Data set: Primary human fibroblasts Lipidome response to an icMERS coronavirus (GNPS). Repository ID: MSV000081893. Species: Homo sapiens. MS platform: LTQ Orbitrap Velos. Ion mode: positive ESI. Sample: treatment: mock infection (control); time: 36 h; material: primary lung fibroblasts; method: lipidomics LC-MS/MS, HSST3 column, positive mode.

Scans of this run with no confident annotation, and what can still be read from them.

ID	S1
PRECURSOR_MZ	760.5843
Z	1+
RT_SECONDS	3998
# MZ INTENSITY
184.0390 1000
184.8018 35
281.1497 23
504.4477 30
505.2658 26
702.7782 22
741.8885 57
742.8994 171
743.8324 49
Likely the lipid PC 34:1 (C42H82NO8P, [M+H]+).

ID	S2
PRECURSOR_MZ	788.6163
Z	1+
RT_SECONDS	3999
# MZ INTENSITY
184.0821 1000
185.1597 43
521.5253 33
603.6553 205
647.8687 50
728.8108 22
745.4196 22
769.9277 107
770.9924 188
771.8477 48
Tentative composition C44H87NO8P+.

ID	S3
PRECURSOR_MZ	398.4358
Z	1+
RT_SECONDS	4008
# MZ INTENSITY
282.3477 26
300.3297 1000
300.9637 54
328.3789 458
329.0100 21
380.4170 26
The ion is C26H56NO+. A better scan would help confirm this. Some main peaks are unassigned, so the spectrum may be mixed.

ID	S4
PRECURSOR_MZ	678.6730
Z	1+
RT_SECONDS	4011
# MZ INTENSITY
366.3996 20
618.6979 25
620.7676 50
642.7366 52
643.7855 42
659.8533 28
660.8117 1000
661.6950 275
Likely inorganic or metal-containing ion.

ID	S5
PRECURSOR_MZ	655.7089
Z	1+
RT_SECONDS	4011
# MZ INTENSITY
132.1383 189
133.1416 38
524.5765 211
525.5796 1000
Likely inorganic or metal-containing ion.

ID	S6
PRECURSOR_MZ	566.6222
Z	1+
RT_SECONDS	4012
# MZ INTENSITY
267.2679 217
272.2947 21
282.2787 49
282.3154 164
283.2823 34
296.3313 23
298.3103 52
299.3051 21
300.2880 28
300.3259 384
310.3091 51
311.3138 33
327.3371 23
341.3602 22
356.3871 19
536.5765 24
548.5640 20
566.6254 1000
Ranked ion formulas (unconfirmed): C38H80NO+ 0.68. Top candidate: [M+H]+ of C38H79NO. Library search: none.

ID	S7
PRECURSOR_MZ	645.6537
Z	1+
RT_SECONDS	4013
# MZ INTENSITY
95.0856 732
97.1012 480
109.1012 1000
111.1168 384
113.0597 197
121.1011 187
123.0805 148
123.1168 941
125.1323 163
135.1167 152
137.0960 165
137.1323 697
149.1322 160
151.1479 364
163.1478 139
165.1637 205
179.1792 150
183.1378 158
Tentative composition C44H85O2+.

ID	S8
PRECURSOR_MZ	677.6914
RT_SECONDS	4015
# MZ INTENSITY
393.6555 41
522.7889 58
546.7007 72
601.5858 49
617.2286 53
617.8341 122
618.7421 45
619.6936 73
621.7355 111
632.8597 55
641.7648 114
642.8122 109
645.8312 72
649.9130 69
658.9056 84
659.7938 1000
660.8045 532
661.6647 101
Likely inorganic or metal-containing ion.

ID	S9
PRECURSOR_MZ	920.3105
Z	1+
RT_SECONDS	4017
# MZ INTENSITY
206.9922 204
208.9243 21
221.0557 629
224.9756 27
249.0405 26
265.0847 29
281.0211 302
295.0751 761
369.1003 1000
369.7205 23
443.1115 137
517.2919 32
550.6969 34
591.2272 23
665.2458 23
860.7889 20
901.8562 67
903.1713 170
Likely siloxane background ion. A better scan would help confirm this.

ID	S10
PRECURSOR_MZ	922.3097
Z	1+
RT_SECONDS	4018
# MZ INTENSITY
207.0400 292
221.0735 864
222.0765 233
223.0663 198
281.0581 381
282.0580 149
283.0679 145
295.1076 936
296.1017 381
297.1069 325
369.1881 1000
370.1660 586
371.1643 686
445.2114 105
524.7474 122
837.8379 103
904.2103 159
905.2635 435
Likely siloxane background ion. A better scan would help confirm this.

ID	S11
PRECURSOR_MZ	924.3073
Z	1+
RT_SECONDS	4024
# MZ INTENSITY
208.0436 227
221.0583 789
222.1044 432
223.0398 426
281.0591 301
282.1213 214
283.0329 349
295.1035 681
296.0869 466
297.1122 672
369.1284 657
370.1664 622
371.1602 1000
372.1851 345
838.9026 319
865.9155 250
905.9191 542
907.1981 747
Likely siloxane background ion. A better scan would help confirm this.

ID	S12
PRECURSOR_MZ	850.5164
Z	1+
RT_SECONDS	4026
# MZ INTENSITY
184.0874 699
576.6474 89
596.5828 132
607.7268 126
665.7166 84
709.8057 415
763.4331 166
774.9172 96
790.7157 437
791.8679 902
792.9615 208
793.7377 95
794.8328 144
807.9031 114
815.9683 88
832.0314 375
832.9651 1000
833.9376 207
Tentative composition C46H77NO11P+. A better scan would help confirm this.

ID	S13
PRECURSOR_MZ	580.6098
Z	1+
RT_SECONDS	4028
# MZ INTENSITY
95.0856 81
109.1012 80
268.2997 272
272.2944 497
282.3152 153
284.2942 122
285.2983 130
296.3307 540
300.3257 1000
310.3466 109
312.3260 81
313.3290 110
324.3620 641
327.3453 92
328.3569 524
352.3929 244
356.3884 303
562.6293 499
Likely inorganic or metal-containing ion. A better scan would help confirm this.

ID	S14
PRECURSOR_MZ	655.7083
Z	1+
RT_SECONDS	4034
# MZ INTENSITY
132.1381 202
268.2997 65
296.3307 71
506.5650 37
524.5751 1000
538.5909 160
Likely inorganic or metal-containing ion.

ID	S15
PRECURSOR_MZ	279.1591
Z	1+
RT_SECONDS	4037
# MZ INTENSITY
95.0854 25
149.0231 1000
[M+H]+ of C16H22O4; a weak lead is Dibutyl phthalate, CCCCOC(=O)c1ccccc1C(=O)OCCCC or something close to it.
Chance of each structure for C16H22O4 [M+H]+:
52% Dibutyl phthalate, CCCCOC(=O)c1ccccc1C(=O)OCCCC
7% Diisobutyl phthalate, CC(C)COC(=O)c1ccccc1C(=O)OCC(C)C
5% MEHP, CCCCC(CC)COC(=O)c1ccccc1C(=O)O
36% not listed

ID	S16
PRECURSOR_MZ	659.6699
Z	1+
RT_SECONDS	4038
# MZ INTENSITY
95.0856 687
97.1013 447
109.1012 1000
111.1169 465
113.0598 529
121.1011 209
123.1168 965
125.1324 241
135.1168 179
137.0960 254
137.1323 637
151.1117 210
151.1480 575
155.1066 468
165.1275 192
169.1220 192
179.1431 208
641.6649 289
Low-mass fragments fit 151.1480 C11H19+, 137.1323 C10H17+, 123.1168 C9H15+, 109.1012 C8H13+, 95.0856 C7H11+. Ranked ion formulas (unconfirmed): C45H87O2+ 0.75. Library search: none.

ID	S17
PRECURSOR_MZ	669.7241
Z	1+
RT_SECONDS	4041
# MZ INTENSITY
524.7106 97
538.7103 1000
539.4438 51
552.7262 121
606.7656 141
Likely inorganic or metal-containing ion. A better scan would help confirm this.

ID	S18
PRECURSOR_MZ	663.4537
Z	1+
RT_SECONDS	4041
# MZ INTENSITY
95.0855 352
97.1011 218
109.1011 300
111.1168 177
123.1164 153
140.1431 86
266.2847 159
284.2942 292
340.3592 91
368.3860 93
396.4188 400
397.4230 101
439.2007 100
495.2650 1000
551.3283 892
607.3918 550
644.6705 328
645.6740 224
Mass differences fit C4H8 to 607.3918. [M+H]+ of C42H63O4P; a weak lead is Tris(2,4-di-tert-butylphenyl)phosphate, CC(C)(C)c1ccc(OP(=O)(Oc2ccc(C(C)(C)C)cc2C(C)(C)C)Oc2ccc(C(C)(C)C)cc2C(C)(C)C)c(C(C)(C)C)c1 or something close to it. Likely class: Organic phosphoric acids and derivatives.
Chance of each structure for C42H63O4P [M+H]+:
43% Tris(2,4-di-tert-butylphenyl)phosphate, CC(C)(C)c1ccc(OP(=O)(Oc2ccc(C(C)(C)C)cc2C(C)(C)C)Oc2ccc(C(C)(C)C)cc2C(C)(C)C)c(C(C)(C)C)c1
3% tris(2,5-ditert-butylphenyl) phosphate, CC(C)(C)c1ccc(C(C)(C)C)c(OP(=O)(Oc2cc(C(C)(C)C)ccc2C(C)(C)C)Oc2cc(C(C)(C)C)ccc2C(C)(C)C)c1
54% not listed

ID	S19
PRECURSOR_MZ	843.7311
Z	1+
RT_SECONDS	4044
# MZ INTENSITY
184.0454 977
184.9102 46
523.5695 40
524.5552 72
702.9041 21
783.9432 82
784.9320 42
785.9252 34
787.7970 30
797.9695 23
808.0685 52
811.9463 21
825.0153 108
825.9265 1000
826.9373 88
Tentative composition C49H100N2O6P+. A better scan would help confirm this.

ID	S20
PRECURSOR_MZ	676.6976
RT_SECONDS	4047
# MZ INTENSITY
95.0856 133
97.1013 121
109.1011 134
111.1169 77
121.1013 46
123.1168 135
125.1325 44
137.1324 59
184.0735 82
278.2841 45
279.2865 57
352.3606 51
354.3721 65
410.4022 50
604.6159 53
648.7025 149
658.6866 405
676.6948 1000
Mass differences fit H2O to 658.6866, CO to 648.7025. Low-mass fragments fit 123.1168 C9H15+, 111.1169 C8H15+, 109.1011 C8H13+, 97.1013 C7H13+, 95.0856 C7H11+. No formula scored well. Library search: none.

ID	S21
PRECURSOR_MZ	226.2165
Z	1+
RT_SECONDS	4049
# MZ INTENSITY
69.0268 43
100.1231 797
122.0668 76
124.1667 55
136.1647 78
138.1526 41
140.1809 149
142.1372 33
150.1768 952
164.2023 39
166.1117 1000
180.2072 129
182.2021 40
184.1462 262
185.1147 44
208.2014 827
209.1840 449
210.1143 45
Tentative composition C14H28NO+. The call may need more than this one scan. Some main peaks are unassigned, so the spectrum may be mixed.

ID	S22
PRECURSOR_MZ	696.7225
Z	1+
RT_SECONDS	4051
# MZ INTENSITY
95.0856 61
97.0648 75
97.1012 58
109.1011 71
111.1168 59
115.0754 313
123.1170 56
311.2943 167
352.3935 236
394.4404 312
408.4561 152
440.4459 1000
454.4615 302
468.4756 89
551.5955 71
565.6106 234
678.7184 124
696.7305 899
Low-mass fragments fit 123.1170 C9H15+, 111.1168 C8H15+, 109.1011 C8H13+, 97.1012 C7H13+, 95.0856 C7H11+. Ranked ion formulas (unconfirmed): C45H94NO3+ 0.30. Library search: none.

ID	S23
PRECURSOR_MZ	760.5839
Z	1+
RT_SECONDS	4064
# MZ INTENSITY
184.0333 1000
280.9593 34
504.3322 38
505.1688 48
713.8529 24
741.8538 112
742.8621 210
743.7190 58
Tentative composition C42H83NO8P+. A better scan would help confirm this.

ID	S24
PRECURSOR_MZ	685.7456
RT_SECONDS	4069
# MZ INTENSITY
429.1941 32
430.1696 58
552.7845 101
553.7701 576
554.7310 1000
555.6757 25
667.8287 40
Likely inorganic or metal-containing ion.

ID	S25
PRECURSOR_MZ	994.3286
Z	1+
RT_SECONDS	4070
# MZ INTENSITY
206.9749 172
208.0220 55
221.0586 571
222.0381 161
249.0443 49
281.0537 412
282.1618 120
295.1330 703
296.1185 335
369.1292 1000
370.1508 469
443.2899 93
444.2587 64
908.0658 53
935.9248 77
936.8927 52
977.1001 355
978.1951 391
Likely siloxane background ion. A better scan would help confirm this.
